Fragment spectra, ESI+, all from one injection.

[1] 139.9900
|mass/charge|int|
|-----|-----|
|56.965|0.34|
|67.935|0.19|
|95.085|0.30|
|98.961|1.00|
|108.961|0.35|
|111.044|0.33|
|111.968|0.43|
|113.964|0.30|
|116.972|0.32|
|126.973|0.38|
Likely inorganic or metal-containing ion. (p = 0.80). Elutes at 20 s.

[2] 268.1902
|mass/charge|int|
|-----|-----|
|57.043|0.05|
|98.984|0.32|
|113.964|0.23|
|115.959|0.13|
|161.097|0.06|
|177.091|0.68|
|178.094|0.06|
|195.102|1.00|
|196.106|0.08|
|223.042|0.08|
The ion is C15H26NO3+. Some main peaks are unassigned, so the spectrum may be mixed. Elutes at 20 s.

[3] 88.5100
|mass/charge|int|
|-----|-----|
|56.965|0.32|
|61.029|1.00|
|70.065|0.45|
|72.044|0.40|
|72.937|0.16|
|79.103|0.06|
No annotation. Elutes at 20 s.

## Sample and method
Listed for the study as a whole: Bacteria, Fungi
Instrument: Q Exactive Plus
Study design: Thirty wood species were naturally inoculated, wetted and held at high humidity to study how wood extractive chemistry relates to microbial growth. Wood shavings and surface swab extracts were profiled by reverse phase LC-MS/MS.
Run details: material: wood shavings extract; method: reverse phase LC-MS/MS, Q Exactive Plus; extract: 50% methanol soak
Study: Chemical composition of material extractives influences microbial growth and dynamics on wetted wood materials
